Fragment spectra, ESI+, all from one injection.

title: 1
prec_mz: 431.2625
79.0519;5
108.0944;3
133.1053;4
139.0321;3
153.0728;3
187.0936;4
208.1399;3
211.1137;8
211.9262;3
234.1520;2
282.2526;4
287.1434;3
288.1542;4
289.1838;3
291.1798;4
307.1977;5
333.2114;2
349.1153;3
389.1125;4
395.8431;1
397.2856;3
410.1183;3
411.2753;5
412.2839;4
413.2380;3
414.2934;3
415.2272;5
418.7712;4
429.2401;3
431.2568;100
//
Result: Ion formula C20H40NaO8+; adduct and structure open. Another ion of the same compound would help confirm this. Eluted at 4.9 min.

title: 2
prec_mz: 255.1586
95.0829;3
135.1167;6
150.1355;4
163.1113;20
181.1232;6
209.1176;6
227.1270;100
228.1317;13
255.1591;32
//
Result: Ion formula probably C14H23O4+. This scan alone may not settle the call. Eluted at 4.9 min.
Candidates for C14H22O4 [M+H]+, with the chance of each: ethyl 2-hydroxy-4-oxo-6-pentylcyclohex-2-ene-1-carboxylate, CCCCCC1CC(=O)C=C(O)C1C(=O)OCC: 0.04 | CCOC(=O)CC1(C)CCC2C1C(=O)OC2(C)C: 0.03 | CCCC12CCC(O1)C(C)(C(=O)OCC)C(=O)C2: 0.03 | not listed: 0.90
Peaks: m/z 255.1591 precursor | m/z 227.1270 C12H19O4+ (loss of C2H4) | m/z 209.1176 C12H17O3+ (loss of C2H6O) | m/z 181.1232 C11H17O2+ (loss of C3H6O2) | m/z 163.1113 C11H15O+ (loss of C3H8O3) | m/z 135.1167 C10H15+

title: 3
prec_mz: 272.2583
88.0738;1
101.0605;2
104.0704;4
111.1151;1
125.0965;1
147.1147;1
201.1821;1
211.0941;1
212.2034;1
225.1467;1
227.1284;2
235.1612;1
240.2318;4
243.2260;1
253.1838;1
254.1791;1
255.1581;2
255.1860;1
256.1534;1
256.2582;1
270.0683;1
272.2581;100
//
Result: Ion C16H34NO2+, likely [M+H]+ of C16H33NO2; structure open. Eluted at 4.9 min.

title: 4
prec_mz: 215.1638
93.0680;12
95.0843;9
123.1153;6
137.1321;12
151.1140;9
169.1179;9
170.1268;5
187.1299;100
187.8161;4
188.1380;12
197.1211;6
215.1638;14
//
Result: Ion formula C12H23O3+; adduct and structure open. This scan alone may not settle the call. Much of the strong signal is not assigned to this ion. Eluted at 4.9 min.

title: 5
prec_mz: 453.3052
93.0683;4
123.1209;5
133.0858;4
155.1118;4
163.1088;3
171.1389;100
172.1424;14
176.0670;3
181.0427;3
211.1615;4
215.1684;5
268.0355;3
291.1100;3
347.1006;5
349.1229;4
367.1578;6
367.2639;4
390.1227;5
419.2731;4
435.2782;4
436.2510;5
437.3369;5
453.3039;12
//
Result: Ion C22H45O9+, likely [M+H]+ of C22H44O9; structure open. This scan alone may not settle the call. Eluted at 5.0 min.
Candidates for C22H44O9 [M+H]+, with the chance of each: CCCCCCCC(=O)OCCOCCOCCOCCOCCOCCOCCO: 0.32 | CCCCC(CC)C(=O)OCCOCCOCCOCCOCCOCCOCCO: 0.19 | not listed: 0.49
Peaks: m/z 171.1389 C10H19O2+ | m/z 133.0858 C6H13O3+

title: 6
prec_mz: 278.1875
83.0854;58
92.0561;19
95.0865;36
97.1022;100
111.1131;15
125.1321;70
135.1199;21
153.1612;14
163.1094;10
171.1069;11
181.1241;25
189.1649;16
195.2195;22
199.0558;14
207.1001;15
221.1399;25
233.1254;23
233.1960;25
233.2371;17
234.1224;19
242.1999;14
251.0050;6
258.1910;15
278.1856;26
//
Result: Ion formula probably C20H24N+. This scan alone may not settle the call. Eluted at 5.0 min.

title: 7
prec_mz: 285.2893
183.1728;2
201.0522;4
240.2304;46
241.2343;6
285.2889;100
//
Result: [M+H]+ of C17H36N2O; probably N-[3-(Dimethylamino)propyl]dodecanamide, CCCCCCCCCCCC(=O)NCCCN(C)C or a near isomer. This scan alone may not settle the call. Eluted at 5.0 min.
Candidates for C17H36N2O [M+H]+, with the chance of each: N-[3-(Dimethylamino)propyl]dodecanamide, CCCCCCCCCCCC(=O)NCCCN(C)C: 0.73 | not listed: 0.27
Peaks: m/z 285.2889 precursor | m/z 240.2304 C15H30NO+ (loss of C2H7N)

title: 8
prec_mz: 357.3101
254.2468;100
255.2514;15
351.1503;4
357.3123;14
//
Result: Ion C20H41N2O3+, likely [M+H]+ of C20H40N2O3; structure open. This scan alone may not settle the call. Eluted at 5.0 min.
Candidates for C20H40N2O3 [M+H]+, with the chance of each: carboxymethyl-dimethyl-[3-(tridecanoylamino)propyl]azanium, CCCCCCCCCCCCC(=O)NCCC[N+](C)(C)CC(=O)[O-]: 0.30 | carboxymethyl-[4-(dodecylamino)-4-oxobutyl]-dimethylazanium, CCCCCCCCCCCCNC(=O)CCC[N+](C)(C)CC(=O)[O-]: 0.04 | not listed: 0.66
Peaks: m/z 357.3123 precursor | m/z 254.2468 C16H32NO+

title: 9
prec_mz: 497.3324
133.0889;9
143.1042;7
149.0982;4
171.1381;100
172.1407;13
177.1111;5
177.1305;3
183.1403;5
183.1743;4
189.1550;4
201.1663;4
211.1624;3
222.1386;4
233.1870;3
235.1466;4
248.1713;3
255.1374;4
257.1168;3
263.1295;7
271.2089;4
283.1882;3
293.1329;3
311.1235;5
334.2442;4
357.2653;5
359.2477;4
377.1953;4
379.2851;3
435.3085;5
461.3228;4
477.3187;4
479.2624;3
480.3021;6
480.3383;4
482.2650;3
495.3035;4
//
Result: Ion formula probably C24H49O10+. This scan alone may not settle the call. Eluted at 5.0 min.
Candidates for C24H48O10 [M+H]+, with the chance of each: CCCCC(CC)C(=O)OCCOCCOCCOCCOCCOCCOCCOCCO: 0.07 | CCCCCCCC(=O)OCCOCCOCCOCCOCCOCCOCCOCCO: 0.06 | not listed: 0.87
Peaks: m/z 263.1295 C15H19O4+ | m/z 235.1466 C18H19+ | m/z 183.1743 C12H23O+ | m/z 177.1111 C8H17O4+ | m/z 171.1381 C10H19O2+

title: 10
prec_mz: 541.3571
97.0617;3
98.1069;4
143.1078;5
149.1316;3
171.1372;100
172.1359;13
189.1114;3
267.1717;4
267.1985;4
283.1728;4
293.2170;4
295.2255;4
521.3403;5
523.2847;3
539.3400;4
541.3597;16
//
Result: Ion formula probably C26H53O11+. Likely class: Fatty Acyls. Eluted at 5.0 min.
Candidates for C26H52O11 [M+H]+, with the chance of each: CCCCC(CC)C(=O)OCCOCCOCCOCCOCCOCCOCCOCCOCCO: 0.11 | CCCCCCCC(=O)OCCOCCOCCOCCOCCOCCOCCOCCOCCO: 0.08 | not listed: 0.81
Peaks: m/z 541.3597 precursor | m/z 171.1372 C10H19O2+ | m/z 143.1078 C8H15O2+

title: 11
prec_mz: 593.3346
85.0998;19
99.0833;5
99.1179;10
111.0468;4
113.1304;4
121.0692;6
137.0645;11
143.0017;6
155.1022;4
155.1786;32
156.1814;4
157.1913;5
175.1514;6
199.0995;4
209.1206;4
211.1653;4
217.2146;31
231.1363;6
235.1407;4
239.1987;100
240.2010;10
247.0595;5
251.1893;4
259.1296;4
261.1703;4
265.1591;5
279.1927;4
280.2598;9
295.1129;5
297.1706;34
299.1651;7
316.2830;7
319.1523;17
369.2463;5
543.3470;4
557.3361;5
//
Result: Ion formula probably C26H57O10S2+. Another ion of the same compound would help confirm this. Eluted at 5.0 min.
Peaks: m/z 557.3361 C26H53O10S+ (loss of H4S) | m/z 369.2463 C17H37O8+ | m/z 265.1591 C19H21O+ | m/z 239.1987 C15H27O2+ | m/z 231.1363 C15H19O2+ | m/z 217.2146 C13H29O2+ | m/z 209.1206 C9H21O3S+ | m/z 175.1514 C10H23S+ | m/z 155.1786 C11H23+ | m/z 143.0017 C2H7O5S+ | m/z 121.0692 C5H13OS+ | m/z 99.1179 C7H15+ | m/z 85.0998 C6H13+

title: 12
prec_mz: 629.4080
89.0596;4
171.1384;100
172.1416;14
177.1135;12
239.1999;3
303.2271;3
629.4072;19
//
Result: Ion formula probably C30H61O13+. Eluted at 5.0 min.
Candidates for C30H60O13 [M+H]+, with the chance of each: CCCCC(CC)C(=O)OCCOCCOCCOCCOCCOCCOCCOCCOCCOCCOCCO: 0.10 | CCCCCCCC(=O)OCCOCCOCCOCCOCCOCCOCCOCCOCCOCCOCCO: 0.09 | not listed: 0.81
Peaks: m/z 629.4072 precursor | m/z 171.1384 C10H19O2+

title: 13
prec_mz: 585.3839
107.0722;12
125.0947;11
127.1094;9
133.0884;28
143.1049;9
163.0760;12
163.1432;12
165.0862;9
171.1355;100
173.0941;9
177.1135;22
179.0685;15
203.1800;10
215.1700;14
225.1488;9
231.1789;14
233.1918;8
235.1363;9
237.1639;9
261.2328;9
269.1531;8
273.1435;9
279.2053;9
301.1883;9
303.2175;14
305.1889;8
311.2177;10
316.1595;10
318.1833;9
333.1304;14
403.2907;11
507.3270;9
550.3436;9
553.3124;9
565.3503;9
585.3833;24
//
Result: Ion formula probably C28H57O12+. This scan alone may not settle the call. Much of the strong signal is not assigned to this ion. Eluted at 5.0 min.

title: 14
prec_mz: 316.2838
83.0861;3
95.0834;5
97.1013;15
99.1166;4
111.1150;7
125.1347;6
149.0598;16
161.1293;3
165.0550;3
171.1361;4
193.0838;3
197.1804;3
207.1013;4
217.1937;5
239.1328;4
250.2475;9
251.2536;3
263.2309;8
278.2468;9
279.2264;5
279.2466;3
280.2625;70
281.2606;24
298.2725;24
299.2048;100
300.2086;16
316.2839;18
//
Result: Ion formula C18H38NO3+; adduct and structure open. This scan alone may not settle the call. Eluted at 5.1 min.

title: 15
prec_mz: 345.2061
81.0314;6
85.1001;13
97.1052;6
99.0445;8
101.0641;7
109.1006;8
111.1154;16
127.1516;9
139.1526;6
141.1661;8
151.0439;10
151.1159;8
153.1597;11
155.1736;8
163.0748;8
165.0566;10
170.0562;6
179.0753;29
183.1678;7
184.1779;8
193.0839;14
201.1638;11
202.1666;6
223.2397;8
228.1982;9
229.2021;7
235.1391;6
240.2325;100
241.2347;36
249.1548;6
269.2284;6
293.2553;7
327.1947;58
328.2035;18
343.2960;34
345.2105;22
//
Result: Ion formula probably C21H29O4+. Much of the strong signal is not assigned to this ion. Eluted at 5.1 min.

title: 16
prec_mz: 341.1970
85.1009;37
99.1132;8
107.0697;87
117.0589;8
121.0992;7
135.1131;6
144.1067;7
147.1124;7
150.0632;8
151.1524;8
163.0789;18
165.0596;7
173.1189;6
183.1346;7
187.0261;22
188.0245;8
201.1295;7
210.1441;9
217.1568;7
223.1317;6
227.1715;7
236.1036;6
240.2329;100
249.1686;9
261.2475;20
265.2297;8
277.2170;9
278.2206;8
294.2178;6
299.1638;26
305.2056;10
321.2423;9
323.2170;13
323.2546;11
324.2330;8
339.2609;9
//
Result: Ion formula probably C15H33O6S+. This scan alone may not settle the call. Much of the strong signal is not assigned to this ion. Eluted at 5.1 min.

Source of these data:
Source: Homo sapiens
Instrument: maXis
Preparation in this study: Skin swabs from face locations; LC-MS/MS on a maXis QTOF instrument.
Time: day 1, 24 hours after first use
Material: facial skin swab
Treatment: Colgate facial cleanser
Title: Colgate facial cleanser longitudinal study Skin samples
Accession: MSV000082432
